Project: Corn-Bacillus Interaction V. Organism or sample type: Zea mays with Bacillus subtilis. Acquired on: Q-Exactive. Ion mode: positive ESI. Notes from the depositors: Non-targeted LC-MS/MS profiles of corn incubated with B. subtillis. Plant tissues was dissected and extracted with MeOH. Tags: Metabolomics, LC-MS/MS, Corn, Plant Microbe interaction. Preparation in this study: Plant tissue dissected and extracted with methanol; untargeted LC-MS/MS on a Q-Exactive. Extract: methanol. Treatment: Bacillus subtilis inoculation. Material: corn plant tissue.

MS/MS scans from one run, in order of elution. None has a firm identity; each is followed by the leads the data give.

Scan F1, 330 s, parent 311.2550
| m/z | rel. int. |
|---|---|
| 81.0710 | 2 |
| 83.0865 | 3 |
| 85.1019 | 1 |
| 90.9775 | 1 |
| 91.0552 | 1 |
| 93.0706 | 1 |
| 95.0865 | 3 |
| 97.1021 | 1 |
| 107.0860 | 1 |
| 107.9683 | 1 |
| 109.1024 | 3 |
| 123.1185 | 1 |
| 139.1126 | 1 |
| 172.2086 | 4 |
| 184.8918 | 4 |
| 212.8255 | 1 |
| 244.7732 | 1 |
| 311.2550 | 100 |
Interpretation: No confident match or formula.

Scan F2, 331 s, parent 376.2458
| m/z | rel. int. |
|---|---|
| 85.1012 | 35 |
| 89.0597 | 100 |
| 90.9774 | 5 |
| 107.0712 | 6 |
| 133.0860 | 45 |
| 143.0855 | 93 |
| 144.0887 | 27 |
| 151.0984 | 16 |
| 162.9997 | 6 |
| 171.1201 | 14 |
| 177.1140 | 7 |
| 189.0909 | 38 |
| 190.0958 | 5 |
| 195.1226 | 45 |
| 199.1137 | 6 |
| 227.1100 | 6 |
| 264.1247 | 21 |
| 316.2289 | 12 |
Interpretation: Unassigned.

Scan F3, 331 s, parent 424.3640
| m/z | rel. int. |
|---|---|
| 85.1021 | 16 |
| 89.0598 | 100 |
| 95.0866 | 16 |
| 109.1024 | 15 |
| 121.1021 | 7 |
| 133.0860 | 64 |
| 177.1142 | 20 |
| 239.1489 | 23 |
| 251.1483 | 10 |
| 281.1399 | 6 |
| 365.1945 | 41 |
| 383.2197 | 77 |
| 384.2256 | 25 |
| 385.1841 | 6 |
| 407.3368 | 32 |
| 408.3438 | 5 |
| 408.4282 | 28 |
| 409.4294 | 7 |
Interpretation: Tentatively Laureth-5, CCCCCCCCCCCCOCCOCCOCCOCCOCCO or a related isomer (C22H46O6, [M+NH4]+). Likely class: Organooxygen compounds. A better scan would help confirm this. Confidence 0.62.
Ranked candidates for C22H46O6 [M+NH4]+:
- Laureth-5, CCCCCCCCCCCCOCCOCCOCCOCCOCCO (62%)
- not listed (38%)
Peaks:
- 85.1021 C6H13+
- 95.0866 C7H11+
- 121.1021 C9H13+
- 239.1489 C10H23O6+ (C12H27N lost)
- 407.3368 C22H47O6+ (NH3 lost)

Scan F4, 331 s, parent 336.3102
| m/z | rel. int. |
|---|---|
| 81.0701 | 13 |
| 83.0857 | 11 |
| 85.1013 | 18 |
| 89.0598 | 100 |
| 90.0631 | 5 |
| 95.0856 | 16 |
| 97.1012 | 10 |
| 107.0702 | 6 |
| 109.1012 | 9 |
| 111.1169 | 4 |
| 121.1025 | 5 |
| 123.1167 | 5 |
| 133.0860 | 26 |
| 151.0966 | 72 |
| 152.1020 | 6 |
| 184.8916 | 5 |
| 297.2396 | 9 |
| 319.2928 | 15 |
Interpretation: Likely Triethylene Glycol Monododecyl Ether, CCCCCCCCCCCCOCCOCCOCCO or a close isomer (C18H38O4, [M+NH4]+). Likely class: Organooxygen compounds. Confidence 0.78.
Ranked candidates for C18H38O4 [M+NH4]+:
- Triethylene Glycol Monododecyl Ether, CCCCCCCCCCCCOCCOCCOCCO (78%)
- 2-[2-[2-(3-methylundecoxy)ethoxy]ethoxy]ethanol, CCCCCCCCC(C)CCOCCOCCOCCO (3%)
- not listed (19%)
Peaks:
- 81.0701 C6H9+
- 83.0857 C6H11+
- 85.1013 C6H13+
- 95.0856 C7H11+
- 97.1012 C7H13+
- 107.0702 C4H11O3+
- 109.1012 C8H13+
- 111.1169 C8H15+
- 123.1167 C9H15+
- 151.0966 C6H15O4+ (C12H27N lost)

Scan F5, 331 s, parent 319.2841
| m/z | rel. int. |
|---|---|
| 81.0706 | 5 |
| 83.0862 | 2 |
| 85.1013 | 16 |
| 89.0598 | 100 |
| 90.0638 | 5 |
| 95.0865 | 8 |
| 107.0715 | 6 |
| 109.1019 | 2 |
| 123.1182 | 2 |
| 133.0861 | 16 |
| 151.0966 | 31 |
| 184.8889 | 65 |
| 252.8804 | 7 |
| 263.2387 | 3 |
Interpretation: Tentatively Triethylene Glycol Monododecyl Ether, CCCCCCCCCCCCOCCOCCOCCO or a related isomer (C18H38O4, [M+H]+). Likely class: Organooxygen compounds. Confidence 0.69.
Ranked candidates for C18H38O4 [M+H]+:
- Triethylene Glycol Monododecyl Ether, CCCCCCCCCCCCOCCOCCOCCO (69%)
- not listed (31%)
Peaks:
- 81.0706 C6H9+
- 85.1013 C6H13+
- 95.0865 C7H11+
- 151.0966 C6H15O4+ (C12H24 lost)

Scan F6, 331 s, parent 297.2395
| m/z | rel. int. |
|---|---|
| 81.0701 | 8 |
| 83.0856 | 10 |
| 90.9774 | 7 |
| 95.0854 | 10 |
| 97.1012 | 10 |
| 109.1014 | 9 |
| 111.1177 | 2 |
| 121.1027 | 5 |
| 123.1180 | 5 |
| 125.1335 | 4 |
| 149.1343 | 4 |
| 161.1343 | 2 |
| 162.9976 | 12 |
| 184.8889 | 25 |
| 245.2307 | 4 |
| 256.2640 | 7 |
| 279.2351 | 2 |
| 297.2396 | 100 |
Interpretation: Unassigned.

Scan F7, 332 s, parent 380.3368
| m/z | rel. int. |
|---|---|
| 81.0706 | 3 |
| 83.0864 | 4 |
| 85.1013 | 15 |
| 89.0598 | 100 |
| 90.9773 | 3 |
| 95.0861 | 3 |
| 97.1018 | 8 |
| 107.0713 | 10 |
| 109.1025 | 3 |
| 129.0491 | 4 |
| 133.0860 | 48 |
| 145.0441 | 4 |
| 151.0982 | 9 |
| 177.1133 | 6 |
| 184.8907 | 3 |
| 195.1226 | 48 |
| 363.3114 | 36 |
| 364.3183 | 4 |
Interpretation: Likely 3,6,9,12-Tetraoxatetracosan-1-ol, CCCCCCCCCCCCOCCOCCOCCOCCO or a close isomer (C20H42O5, [M+NH4]+). Likely class: Organooxygen compounds. Confidence 0.81.
Ranked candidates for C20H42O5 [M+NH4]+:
- 3,6,9,12-Tetraoxatetracosan-1-ol, CCCCCCCCCCCCOCCOCCOCCOCCO (81%)
- 2-[2-[2-[2-(3-methylundecoxy)ethoxy]ethoxy]ethoxy]ethanol, CCCCCCCCC(C)CCOCCOCCOCCOCCO (6%)
- not listed (13%)
Peaks:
- 83.0864 C6H11+
- 85.1013 C6H13+
- 97.1018 C7H13+
- 195.1226 C8H19O5+ (C12H27N lost)
- 363.3114 C20H43O5+ (NH3 lost)

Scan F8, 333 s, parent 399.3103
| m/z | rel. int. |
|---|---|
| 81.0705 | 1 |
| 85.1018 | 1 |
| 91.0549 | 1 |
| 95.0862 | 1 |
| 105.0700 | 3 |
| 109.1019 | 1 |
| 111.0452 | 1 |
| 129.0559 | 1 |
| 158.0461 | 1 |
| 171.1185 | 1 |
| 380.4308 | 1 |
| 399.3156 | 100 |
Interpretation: Unknown.

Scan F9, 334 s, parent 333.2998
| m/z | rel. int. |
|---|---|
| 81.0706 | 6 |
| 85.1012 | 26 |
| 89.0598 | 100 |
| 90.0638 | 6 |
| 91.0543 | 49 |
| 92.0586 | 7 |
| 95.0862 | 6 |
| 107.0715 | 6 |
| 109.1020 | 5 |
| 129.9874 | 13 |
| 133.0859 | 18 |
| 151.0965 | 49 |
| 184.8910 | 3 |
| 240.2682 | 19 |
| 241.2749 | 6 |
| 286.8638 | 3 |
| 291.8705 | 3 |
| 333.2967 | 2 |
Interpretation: Tentatively 2-[2-(2-tridecoxyethoxy)ethoxy]ethanol, CCCCCCCCCCCCCOCCOCCOCCO or a related isomer (C19H40O4, [M+H]+). Likely class: Organooxygen compounds. Confidence 0.61.
Ranked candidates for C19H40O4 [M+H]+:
- 2-[2-(2-tridecoxyethoxy)ethoxy]ethanol, CCCCCCCCCCCCCOCCOCCOCCO (61%)
- 2-[2-[2-(11-methyldodecoxy)ethoxy]ethoxy]ethanol, CC(C)CCCCCCCCCCOCCOCCOCCO (4%)
- not listed (35%)
Peaks:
- 81.0706 C6H9+
- 85.1012 C6H13+
- 91.0543 C7H7+
- 95.0862 C7H11+
- 109.1020 C8H13+
- 151.0965 C6H15O4+ (C13H26 lost)
- 333.2967 precursor

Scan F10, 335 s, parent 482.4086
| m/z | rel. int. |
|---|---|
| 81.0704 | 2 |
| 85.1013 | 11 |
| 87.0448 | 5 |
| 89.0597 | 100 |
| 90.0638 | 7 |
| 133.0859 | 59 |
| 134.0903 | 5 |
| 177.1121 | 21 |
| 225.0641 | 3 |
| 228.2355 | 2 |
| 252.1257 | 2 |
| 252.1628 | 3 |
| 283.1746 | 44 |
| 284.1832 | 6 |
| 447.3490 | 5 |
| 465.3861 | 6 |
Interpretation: Likely formula C25H52O7 ([M+NH4]+, ion C25H56NO7+). Likely class: Organooxygen compounds. Confidence 0.86.
Ranked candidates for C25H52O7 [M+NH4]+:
- CCCCCCCCCCCCCOCCOCCOCCOCCOCCOCCO (27%)
- CCCCCCCCCCCC(C)OCCOCCOCCOCCOCCOCCO (in silico) (8%)
- not listed (65%)
Peaks:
- 85.1013 C6H13+
- 87.0448 C4H7O2+
- 283.1746 C12H27O7+ (C13H29N lost)

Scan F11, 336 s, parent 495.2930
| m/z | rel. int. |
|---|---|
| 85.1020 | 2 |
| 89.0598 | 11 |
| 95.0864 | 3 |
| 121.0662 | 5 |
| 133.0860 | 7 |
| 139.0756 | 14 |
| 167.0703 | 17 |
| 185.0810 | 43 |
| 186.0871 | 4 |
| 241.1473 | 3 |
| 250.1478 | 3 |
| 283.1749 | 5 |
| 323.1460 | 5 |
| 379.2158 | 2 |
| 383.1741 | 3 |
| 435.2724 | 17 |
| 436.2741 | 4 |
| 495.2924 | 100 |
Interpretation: Likely formula C25H44O8 ([M+Na]+, ion C25H44NaO8+). Confidence 0.72.
Peaks:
- 85.1020 C6H13+
- 89.0598 C4H9O2+
- 95.0864 C7H11+
- 133.0860 C6H13O3+
- 139.0756 C8H11O2+
- 167.0703 C9H11O3+
- 185.0810 C9H13O4+
- 283.1749 C12H27O7+
- 323.1460 C15H24NaO6+ (C10H20O2 lost)
- 435.2724 C23H40NaO6+ (C2H4O2 lost)
- 495.2924 precursor

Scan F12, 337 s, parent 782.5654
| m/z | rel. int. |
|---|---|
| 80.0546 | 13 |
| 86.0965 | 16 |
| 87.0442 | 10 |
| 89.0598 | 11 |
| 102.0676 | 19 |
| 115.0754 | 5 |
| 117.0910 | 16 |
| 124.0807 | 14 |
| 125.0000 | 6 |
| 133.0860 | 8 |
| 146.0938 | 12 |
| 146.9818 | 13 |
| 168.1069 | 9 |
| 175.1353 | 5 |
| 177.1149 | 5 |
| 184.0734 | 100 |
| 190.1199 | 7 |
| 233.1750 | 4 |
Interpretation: Ion formula C42H82NNaO8P+; adduct and structure open. Likely class: Glycerophospholipids. A better scan would help confirm this. Confidence 0.92.
Peaks:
- 86.0965 C5H12N+
- 87.0442 C4H7O2+
- 115.0754 C6H11O2+
- 117.0910 C6H13O2+
- 146.0938 C8H13NNa+
- 146.9818 C2H5NaO4P+
- 190.1199 C10H17NNaO+

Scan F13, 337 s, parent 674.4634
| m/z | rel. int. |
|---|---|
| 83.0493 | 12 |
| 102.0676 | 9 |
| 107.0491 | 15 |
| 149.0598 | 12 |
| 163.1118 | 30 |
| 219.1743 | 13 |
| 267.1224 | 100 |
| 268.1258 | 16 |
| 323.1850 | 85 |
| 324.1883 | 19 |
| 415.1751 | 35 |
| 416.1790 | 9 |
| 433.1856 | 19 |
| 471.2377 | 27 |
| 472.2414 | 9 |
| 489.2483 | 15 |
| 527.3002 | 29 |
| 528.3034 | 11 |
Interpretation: Likely CC(C)(C)c1cc(CCC(=O)OCC(CO)(CO)COC(=O)CCc2cc(C(C)(C)C)c(O)c(C(C)(C)C)c2)cc(C(C)(C)C)c1O (C39H60O8, [M+NH4]+). Likely class: Benzene and substituted derivatives. Confidence 0.75.
Ranked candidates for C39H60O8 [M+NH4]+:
- CC(C)(C)c1cc(CCC(=O)OCC(CO)(CO)COC(=O)CCc2cc(C(C)(C)C)c(O)c(C(C)(C)C)c2)cc(C(C)(C)C)c1O (75%)
- not listed (25%)
Peaks:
- 83.0493 C5H7O+
- 107.0491 C7H7O+ hydroxybenzyl
- 149.0598 C9H9O2+
- 163.1118 C11H15O+
- 219.1743 C15H23O+
- 267.1224 C14H19O5+
- 323.1850 C18H27O5+
- 433.1856 C23H29O8+
- 489.2483 C27H37O8+ (C12H27N lost)

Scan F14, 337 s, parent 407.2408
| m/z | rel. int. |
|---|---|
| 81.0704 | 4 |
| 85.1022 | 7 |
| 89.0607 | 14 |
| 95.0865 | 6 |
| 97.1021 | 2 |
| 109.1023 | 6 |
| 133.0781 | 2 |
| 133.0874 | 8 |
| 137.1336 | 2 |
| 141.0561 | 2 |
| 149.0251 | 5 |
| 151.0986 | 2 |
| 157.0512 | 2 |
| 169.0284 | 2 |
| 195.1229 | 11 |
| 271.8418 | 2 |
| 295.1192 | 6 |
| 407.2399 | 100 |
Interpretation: Unassigned.

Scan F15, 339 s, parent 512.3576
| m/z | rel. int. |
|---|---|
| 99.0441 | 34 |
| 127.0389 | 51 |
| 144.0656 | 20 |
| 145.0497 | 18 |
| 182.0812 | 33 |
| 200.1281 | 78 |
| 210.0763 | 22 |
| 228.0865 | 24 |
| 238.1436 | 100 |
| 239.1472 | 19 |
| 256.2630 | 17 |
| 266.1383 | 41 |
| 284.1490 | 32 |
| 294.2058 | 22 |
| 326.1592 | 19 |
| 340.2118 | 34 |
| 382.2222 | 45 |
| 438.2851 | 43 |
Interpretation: Ion formula probably C28H50NO7+. Confidence 0.64.
Peaks:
- 99.0441 C5H7O2+
- 127.0389 C6H7O3+
- 144.0656 C6H10NO3+
- 145.0497 C6H9O4+
- 182.0812 C9H12NO3+
- 200.1281 C10H18NO3+
- 210.0763 C10H12NO4+
- 228.0865 C10H14NO5+
- 238.1436 C13H20NO3+
- 256.2630 C16H34NO+
- 266.1383 C14H20NO4+
- 284.1490 C14H22NO5+
- 294.2058 C17H28NO3+
- 326.1592 C16H24NO6+ (C12H26O lost)
- 340.2118 C18H30NO5+ (C10H20O2 lost)
- 382.2222 C20H32NO6+ (C8H18O lost)
- 438.2851 C24H40NO6+ (C4H10O lost)

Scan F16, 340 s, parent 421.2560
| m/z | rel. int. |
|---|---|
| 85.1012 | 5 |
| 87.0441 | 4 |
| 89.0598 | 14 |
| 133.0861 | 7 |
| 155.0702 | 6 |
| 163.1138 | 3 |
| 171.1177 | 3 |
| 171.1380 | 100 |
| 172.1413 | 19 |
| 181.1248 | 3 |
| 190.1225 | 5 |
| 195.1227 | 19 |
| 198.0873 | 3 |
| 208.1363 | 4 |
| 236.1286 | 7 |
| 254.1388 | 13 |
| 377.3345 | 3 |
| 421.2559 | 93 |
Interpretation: Likely formula C22H38O6 ([M+Na]+, ion C22H38NaO6+). Another ion of the same compound would help confirm this. Confidence 0.90.
Peaks:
- 85.1012 C6H13+
- 87.0441 C4H7O2+
- 155.0702 C8H11O3+
- 171.1380 C10H19O2+
- 195.1227 C8H19O5+
- 421.2559 precursor

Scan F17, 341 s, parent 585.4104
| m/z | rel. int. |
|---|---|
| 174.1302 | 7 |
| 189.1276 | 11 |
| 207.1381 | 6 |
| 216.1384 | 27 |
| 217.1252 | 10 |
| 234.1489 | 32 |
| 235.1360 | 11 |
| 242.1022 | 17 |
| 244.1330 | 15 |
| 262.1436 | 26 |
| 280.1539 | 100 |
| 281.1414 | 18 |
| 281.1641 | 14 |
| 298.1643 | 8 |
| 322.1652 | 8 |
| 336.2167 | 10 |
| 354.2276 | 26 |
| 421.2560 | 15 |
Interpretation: Candidate ion formulas, none certain: C31H57N2O8+ (score 0.22, explains 89%).

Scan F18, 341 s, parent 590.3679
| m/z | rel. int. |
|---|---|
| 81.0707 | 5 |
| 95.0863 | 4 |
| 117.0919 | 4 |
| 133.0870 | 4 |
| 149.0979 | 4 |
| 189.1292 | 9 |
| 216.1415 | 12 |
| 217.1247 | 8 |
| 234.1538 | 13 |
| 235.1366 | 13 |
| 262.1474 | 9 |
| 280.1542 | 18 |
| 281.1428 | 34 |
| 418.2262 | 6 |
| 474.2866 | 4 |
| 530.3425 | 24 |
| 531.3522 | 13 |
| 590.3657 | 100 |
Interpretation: Unknown.

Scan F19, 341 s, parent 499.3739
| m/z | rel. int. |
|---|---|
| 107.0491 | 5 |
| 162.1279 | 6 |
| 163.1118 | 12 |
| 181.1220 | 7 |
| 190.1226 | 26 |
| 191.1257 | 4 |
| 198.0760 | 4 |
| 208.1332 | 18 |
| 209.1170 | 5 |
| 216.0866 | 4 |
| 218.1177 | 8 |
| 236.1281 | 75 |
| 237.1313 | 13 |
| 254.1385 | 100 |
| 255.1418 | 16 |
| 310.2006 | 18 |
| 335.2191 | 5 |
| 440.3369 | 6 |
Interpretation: Ion formula probably C27H51N2O6+. Confidence 0.61.
Peaks:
- 107.0491 C7H7O+
- 162.1279 C11H16N+
- 163.1118 C11H15O+
- 181.1220 C11H17O2+
- 190.1226 C12H16NO+
- 198.0760 C9H12NO4+
- 208.1332 C12H18NO2+
- 209.1170 C12H17O3+
- 218.1177 C13H16NO2+
- 236.1281 C13H18NO3+
- 254.1385 C13H20NO4+
- 310.2006 C17H28NO4+ (C10H23NO2 lost)
- 335.2191 C15H31N2O6+ (C12H20 lost)
- 440.3369 C25H46NO5+ (C2H5NO lost)

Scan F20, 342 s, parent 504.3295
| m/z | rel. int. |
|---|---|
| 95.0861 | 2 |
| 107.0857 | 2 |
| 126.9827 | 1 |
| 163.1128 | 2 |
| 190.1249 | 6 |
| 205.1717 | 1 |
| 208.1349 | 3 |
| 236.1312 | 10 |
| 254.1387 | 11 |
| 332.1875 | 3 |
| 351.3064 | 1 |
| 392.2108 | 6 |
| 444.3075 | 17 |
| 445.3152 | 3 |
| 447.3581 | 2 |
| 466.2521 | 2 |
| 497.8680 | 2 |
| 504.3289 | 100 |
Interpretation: Ion formula probably C27H47NNaO6+. A better scan would help confirm this. Confidence 0.79.
Peaks:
- 95.0861 C7H11+
- 107.0857 C8H11+
- 163.1128 C11H15O+
- 254.1387 C13H20NO4+
- 351.3064 C26H39+ (CH8NNaO6 lost)
- 444.3075 C25H43NNaO4+ (C2H4O2 lost)
- 445.3152 C25H44NNaO4+•
- 504.3289 precursor

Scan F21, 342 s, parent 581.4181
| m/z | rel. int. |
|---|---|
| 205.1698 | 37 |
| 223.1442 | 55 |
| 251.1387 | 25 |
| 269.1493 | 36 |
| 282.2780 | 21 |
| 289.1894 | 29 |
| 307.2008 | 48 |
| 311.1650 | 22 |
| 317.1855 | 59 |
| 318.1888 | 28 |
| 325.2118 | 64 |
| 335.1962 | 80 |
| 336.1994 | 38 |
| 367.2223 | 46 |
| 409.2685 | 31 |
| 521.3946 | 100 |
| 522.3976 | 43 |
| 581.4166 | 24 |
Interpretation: Precursor loses C2H4O2 to 521.3946.

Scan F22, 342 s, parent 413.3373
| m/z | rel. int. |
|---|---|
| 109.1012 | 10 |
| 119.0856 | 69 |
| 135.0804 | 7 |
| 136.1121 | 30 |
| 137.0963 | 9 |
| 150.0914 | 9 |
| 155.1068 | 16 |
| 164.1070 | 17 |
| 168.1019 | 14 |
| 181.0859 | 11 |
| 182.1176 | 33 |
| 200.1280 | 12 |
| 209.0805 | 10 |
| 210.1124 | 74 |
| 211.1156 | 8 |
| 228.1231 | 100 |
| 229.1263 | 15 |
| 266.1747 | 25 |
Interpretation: Ion formula probably C23H45N2O4+. Confidence 0.78.
Peaks:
- 109.1012 C8H13+
- 119.0856 C9H11+
- 135.0804 C9H11O+
- 136.1121 C9H14N+
- 137.0963 C9H13O+
- 150.0914 C9H12NO+
- 155.1068 C9H15O2+
- 164.1070 C10H14NO+
- 168.1019 C9H14NO2+
- 181.0859 C10H13O3+
- 182.1176 C10H16NO2+
- 200.1280 C10H18NO3+
- 209.0805 C11H13O4+
- 210.1124 C11H16NO3+
- 228.1231 C11H18NO4+ (C12H27N lost)

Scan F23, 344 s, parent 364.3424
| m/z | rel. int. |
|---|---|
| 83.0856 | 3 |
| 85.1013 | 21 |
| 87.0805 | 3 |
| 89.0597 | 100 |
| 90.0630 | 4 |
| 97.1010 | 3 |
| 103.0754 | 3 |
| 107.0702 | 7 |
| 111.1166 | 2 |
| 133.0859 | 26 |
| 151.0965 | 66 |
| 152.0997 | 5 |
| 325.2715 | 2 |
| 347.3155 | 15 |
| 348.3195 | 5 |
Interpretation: Tentatively 2-[2-(2-tetradecoxyethoxy)ethoxy]ethanol, CCCCCCCCCCCCCCOCCOCCOCCO or a related isomer (C20H42O4, [M+NH4]+). Likely class: Organooxygen compounds. Confidence 0.61.
Ranked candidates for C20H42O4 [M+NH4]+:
- 2-[2-(2-tetradecoxyethoxy)ethoxy]ethanol, CCCCCCCCCCCCCCOCCOCCOCCO (61%)
- not listed (39%)
Peaks:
- 85.1013 C6H13+
- 107.0702 C4H11O3+
- 151.0965 C6H15O4+
- 347.3155 C20H43O4+ (NH3 lost)

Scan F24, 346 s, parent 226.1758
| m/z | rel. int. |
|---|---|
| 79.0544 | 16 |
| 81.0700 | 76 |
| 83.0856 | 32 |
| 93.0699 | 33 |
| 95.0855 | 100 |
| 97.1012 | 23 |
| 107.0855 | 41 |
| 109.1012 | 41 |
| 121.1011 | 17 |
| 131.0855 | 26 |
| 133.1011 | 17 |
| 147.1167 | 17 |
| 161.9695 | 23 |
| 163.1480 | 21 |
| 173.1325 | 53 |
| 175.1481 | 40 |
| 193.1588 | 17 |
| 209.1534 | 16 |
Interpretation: Unassigned.

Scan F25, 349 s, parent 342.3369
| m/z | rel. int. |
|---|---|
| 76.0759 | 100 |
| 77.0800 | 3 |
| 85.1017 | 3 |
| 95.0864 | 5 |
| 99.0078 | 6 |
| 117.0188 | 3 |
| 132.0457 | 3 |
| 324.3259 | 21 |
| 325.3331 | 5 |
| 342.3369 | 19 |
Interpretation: Tentatively N-(2-hydroxypropyl)octadecanamide, CCCCCCCCCCCCCCCCCC(=O)NCC(C)O or a related isomer (C21H43NO2, [M+H]+). Likely class: Fatty Acyls. Confidence 0.57.
Ranked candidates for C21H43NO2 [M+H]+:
- N-(2-hydroxypropyl)octadecanamide, CCCCCCCCCCCCCCCCCC(=O)NCC(C)O (57%)
- not listed (43%)
Peaks:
- 76.0759 C3H10NO+
- 95.0864 C7H11+
- 324.3259 C21H42NO+ (H2O lost)
- 342.3369 precursor
